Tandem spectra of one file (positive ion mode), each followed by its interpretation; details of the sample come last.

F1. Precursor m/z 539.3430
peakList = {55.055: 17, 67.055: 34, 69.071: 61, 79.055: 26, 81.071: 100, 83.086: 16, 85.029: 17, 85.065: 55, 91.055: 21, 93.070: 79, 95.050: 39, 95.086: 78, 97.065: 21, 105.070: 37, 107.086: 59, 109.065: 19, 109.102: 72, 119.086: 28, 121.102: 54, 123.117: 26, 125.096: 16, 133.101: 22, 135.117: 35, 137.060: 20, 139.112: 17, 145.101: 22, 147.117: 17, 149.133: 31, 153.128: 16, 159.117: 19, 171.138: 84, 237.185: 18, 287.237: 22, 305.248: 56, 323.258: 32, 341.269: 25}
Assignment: Small ions: 171.138 C10H19O2+, 159.117 C12H15+, 153.128 C10H17O+, 149.133 C11H17+, 147.117 C11H15+, 145.101 C11H13+, 139.112 C9H15O+, 135.117 C10H15+, 133.101 C10H13+, 125.096 C8H13O+, 123.117 C9H15+, 121.102 C9H13+, 119.086 C9H11+, 109.102 C8H13+, 109.065 C7H9O+, 107.086 C8H11+, 105.070 C8H9+, 97.065 C6H9O+, 95.086 C7H11+, 95.050 C6H7O+, 93.070 C7H9+, 91.055 C7H7+, 85.065 C5H9O+, 85.029 C4H5O2+. Often a marker: 91.055 (benzyl or tropylium); isomers are possible. No formula scored well. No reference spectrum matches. CE 27.5.

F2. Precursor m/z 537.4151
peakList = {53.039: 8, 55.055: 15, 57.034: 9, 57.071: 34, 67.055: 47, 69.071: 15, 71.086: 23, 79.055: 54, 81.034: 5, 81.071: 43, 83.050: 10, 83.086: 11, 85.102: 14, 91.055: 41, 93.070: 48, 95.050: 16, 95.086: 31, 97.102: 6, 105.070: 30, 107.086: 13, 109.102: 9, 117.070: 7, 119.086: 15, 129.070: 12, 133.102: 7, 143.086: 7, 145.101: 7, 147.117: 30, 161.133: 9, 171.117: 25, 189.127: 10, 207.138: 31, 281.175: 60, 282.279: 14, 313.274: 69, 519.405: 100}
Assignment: Best ion formula, uncertain: C32H57O6+. (p = 0.78). CE 27.5.
Peaks: 53.039 C4H5+; 55.055 C4H7+; 57.034 C3H5O+; 57.071 C4H9+; 67.055 C5H7+; 69.071 C5H9+; 71.086 C5H11+; 79.055 C6H7+; 81.034 C5H5O+; 81.071 C6H9+; 83.050 C5H7O+; 83.086 C6H11+; 85.102 C6H13+; 91.055 C7H7+; 93.070 C7H9+; 95.050 C6H7O+; 95.086 C7H11+; 97.102 C7H13+; 105.070 C8H9+; 107.086 C8H11+; 109.102 C8H13+; 117.070 C9H9+; 119.086 C9H11+; 129.070 C10H9+; 133.102 C10H13+; 143.086 C11H11+; 145.101 C11H13+; 147.117 C11H15+; 161.133 C12H17+; 171.117 C13H15+; 189.127 C13H17O+; 207.138 C13H19O2+; 281.175 C16H25O4+; 313.274 C19H37O3+; 519.405 C32H55O5+

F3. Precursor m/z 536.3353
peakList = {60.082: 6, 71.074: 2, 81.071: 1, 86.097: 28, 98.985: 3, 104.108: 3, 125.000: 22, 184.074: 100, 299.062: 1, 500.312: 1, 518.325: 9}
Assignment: Likely formula C26H50NO8P ([M+H]+, ion C26H51NO8P+). (p = 0.97). CE 27.5.
Peaks: 60.082 C3H10N+; 86.097 C5H12N+; 125.000 C2H6O4P+; 184.074 C5H15NO4P+; 518.325 C26H49NO7P+

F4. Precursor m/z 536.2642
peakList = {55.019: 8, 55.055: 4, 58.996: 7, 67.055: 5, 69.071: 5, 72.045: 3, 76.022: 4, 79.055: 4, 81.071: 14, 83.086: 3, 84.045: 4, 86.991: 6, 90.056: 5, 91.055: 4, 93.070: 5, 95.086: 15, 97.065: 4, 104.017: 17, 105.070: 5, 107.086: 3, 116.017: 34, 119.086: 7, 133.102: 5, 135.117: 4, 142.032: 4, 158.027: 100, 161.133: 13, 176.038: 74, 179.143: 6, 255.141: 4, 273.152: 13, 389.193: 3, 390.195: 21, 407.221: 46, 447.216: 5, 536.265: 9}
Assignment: Precursor loses C5H7NO3 to 407.221. Small ions: 161.133 C12H17+, 133.102 C10H13+, 119.086 C9H11+, 105.070 C8H9+, 95.086 C7H11+, 90.056 C3H8NO2+. Tentative formulas, best first: C26H43NNaO7S+ (score 0.10, explains 83%). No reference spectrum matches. CE 27.5.

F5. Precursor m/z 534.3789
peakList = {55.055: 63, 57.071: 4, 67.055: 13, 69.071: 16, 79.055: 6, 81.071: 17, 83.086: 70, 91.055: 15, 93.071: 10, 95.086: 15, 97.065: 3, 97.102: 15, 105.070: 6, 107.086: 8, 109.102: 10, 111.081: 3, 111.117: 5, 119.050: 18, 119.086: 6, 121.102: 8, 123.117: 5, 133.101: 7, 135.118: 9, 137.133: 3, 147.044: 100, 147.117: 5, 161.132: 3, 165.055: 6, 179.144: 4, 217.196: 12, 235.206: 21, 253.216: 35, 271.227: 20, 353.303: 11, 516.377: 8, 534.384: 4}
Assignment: Best ion formula, uncertain: C31H52NO6+. (p = 0.83). CE 27.5.
Peaks: 55.055 C4H7+; 57.071 C4H9+; 67.055 C5H7+; 69.071 C5H9+; 79.055 C6H7+; 81.071 C6H9+; 83.086 C6H11+; 91.055 C7H7+; 93.071 C7H9+; 95.086 C7H11+; 97.102 C7H13+; 105.070 C8H9+; 107.086 C8H11+; 109.102 C8H13+; 111.117 C8H15+; 119.050 C8H7O+; 119.086 C9H11+; 121.102 C9H13+; 123.117 C9H15+; 133.101 C10H13+; 135.118 C10H15+; 147.044 C9H7O2+; 147.117 C11H15+; 165.055 C9H9O3+; 217.196 C16H25+; 235.206 C16H27O+; 253.216 C16H29O2+; 271.227 C16H31O3+; 534.384 precursor

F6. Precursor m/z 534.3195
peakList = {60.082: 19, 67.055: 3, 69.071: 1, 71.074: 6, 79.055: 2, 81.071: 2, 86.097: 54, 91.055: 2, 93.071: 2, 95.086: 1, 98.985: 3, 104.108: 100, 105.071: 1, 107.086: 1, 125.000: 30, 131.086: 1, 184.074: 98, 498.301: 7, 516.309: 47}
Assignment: Probably PC 18:2, C26H48NO8P, as [M+H]+. (p = 0.76). CE 27.5.
Peaks: 60.082 C3H10N+; 86.097 C5H12N+; 104.108 C5H14NO+; 125.000 C2H6O4P+; 184.074 C5H15NO4P+; 516.309 C26H47NO7P+

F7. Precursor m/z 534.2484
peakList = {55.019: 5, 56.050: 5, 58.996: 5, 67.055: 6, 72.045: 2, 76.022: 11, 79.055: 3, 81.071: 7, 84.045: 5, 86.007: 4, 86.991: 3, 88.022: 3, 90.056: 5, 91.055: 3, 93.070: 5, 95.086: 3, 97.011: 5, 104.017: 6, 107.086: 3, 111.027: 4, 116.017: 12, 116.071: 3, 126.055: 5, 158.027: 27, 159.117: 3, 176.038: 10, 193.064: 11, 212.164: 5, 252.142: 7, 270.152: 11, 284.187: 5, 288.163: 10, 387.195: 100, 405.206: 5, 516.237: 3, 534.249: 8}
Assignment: Small ions: 126.055 C6H8NO2+, 93.070 C7H9+, 90.056 C3H8NO2+. Tentative formulas, best first: C23H40N3O9S+ (score 0.40, explains 80%). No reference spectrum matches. CE 27.5.

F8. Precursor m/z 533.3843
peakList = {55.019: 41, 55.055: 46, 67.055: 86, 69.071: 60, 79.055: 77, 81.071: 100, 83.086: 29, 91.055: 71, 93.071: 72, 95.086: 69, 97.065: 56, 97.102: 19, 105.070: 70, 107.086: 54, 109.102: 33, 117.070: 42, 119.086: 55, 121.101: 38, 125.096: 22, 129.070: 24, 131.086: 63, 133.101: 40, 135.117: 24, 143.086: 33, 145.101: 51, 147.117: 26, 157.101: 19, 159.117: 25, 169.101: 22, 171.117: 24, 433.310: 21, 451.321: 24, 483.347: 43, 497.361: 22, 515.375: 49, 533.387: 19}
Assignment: Likely formula C32H52O6 ([M+H]+, ion C32H53O6+). (p = 0.73). CE 27.5.
Peaks: 55.019 C3H3O+; 55.055 C4H7+; 67.055 C5H7+; 69.071 C5H9+; 79.055 C6H7+; 81.071 C6H9+; 83.086 C6H11+; 91.055 C7H7+; 93.071 C7H9+; 95.086 C7H11+; 97.065 C6H9O+; 97.102 C7H13+; 105.070 C8H9+; 107.086 C8H11+; 109.102 C8H13+; 117.070 C9H9+; 119.086 C9H11+; 121.101 C9H13+; 125.096 C8H13O+; 129.070 C10H9+; 131.086 C10H11+; 133.101 C10H13+; 135.117 C10H15+; 143.086 C11H11+; 145.101 C11H13+; 147.117 C11H15+; 157.101 C12H13+; 159.117 C12H15+; 169.101 C13H13+; 171.117 C13H15+; 433.310 C30H41O2+; 451.321 C30H43O3+; 483.347 C31H47O4+; 515.375 C32H51O5+; 533.387 precursor

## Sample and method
Organism listed for the study: Robinia pseudoacacia
MS platform: Q Exactive
Data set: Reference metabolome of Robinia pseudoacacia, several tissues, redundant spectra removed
